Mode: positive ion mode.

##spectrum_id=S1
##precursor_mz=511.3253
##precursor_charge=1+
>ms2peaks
109.101; 100 (C8H13+)
193.158; 41 (C13H21O+)
151.112; 29 (C10H15O+)
121.101; 25 (C9H13+)
159.118; 24
81.070; 22 (C6H9+)
109.064; 21 (C7H9O+)
93.069; 21 (C7H9+)
95.049; 19 (C6H7O+)
145.100; 19 (C11H13+)
107.085; 19 (C8H11+)
135.116; 18 (C10H15+)
95.085; 17 (C7H11+)
123.116; 16 (C9H15+)
133.100; 15 (C10H13+)
163.111; 14 (C11H15O+)
201.126; 14 (C14H17O+)
141.090; 13 (C8H13O2+)
135.079; 12 (C9H11O+)
83.049; 12 (C5H7O+)
187.110; 12 (C13H15O+)
137.059; 12 (C8H9O2+)
$$$$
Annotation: Likely formula C28H46O8 ([M+H]+, ion C28H47O8+). Estimated probability 0.90. Elutes at 19.5 min.

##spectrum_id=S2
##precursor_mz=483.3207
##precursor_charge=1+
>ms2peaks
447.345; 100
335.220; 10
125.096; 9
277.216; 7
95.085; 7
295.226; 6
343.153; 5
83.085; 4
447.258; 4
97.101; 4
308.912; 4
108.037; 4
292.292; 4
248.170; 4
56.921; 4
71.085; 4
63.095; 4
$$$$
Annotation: Neutral losses: HCl to 447.345. Fragments with one fitting formula: 125.096 C8H13O+, 95.085 C7H11+. Elutes at 22.0 min.

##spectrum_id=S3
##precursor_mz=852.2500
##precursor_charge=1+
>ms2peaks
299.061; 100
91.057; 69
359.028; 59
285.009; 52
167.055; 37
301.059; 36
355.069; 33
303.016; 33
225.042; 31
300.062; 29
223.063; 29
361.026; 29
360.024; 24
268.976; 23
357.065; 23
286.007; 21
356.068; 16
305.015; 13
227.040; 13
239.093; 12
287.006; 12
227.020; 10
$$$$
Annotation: Likely siloxane background ion. Estimated probability 0.95. Elutes at 23.6 min.

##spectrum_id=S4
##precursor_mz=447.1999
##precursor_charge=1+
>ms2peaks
389.249; 100
447.203; 67 (C24H31O8+ (precursor))
161.096; 16 (C11H13O+)
429.189; 14 (C24H29O7+ (H2O lost))
107.085; 14 (C8H11+)
117.070; 14 (C9H9+)
119.085; 13 (C9H11+)
145.133; 13
327.158; 12 (C20H23O4+)
297.149; 12
157.101; 11 (C12H13+)
177.091; 11 (C11H13O2+)
185.095; 11 (C13H13O+)
403.173; 10 (C22H27O7+ (C2H4O lost))
133.101; 10 (C10H13+)
375.234; 10
240.024; 10
173.096; 10 (C12H13O+)
341.138; 10 (C20H21O5+)
135.080; 10 (C9H11O+)
145.101; 9 (C11H13+)
123.081; 9 (C8H11O+)
$$$$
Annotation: Ion formula probably C24H31O8+. A better scan would help confirm this. Estimated probability 0.77. Elutes at 10.7 min.

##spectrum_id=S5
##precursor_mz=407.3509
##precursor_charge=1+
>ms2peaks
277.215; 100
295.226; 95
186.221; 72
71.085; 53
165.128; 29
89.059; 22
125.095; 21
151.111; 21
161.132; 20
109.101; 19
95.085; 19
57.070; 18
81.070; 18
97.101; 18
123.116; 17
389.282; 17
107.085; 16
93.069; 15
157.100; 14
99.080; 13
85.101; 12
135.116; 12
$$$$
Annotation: Fragments with one fitting formula: 161.132 C12H17+, 151.111 C10H15O+, 135.116 C10H15+, 123.116 C9H15+, 109.101 C8H13+, 107.085 C8H11+, 99.080 C6H11O+, 97.101 C7H13+, 95.085 C7H11+, 93.069 C7H9+, 89.059 C4H9O2+, 85.101 C6H13+, 81.070 C6H9+, 71.085 C5H11+, 57.070 C4H9+. Often a marker: 89.059 (polyethylene glycol unit); isomers are possible. Elutes at 20.8 min.

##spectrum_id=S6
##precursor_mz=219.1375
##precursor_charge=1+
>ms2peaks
219.138; 100 (C14H19O2+ (precursor))
173.132; 13 (C13H17+ (CH2O2 lost))
204.114; 8 (C13H16O2+•)
187.112; 7 (C13H15O+ (CH4O lost))
177.091; 7 (C11H13O2+ (C3H6 lost))
159.117; 7 (C12H15+ (C2H4O2 lost))
191.143; 5 (C13H19O+ (CO lost))
145.101; 4 (C11H13+ (C3H6O2 lost))
190.099; 4 (C12H14O2+•)
131.085; 3 (C10H11+ (C4H8O2 lost))
188.119; 2 (C13H16O+•)
191.106; 2 (C12H15O2+ (C2H4 lost))
163.075; 1 (C10H11O2+ (C4H8 lost))
159.080; 1 (C11H11O+ (C3H8O lost))
203.142; 1
201.128; 1 (C14H17O+ (H2O lost))
151.075; 1 (C9H11O2+ (C5H8 lost))
172.089; 1
149.096; 1 (C10H13O+ (C4H6O lost))
135.080; 1 (C9H11O+ (C5H8O lost))
119.085; 1 (C9H11+)
177.127; 1 (C12H17O+ (C2H2O lost))
$$$$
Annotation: The ion is C14H19O2+. A better scan would help confirm this. Estimated probability 0.98. Elutes at 15.7 min.

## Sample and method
Source given for the study: environmental samples
Instrument: Q Exactive
Preparation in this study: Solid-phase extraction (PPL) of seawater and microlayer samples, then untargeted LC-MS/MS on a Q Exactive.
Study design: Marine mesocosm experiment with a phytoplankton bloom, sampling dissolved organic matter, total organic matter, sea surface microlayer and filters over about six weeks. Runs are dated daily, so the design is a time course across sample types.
Setting: seaspray mesocosm
Extract: solid-phase extraction (PPL)
Material: dissolved organic matter
Study: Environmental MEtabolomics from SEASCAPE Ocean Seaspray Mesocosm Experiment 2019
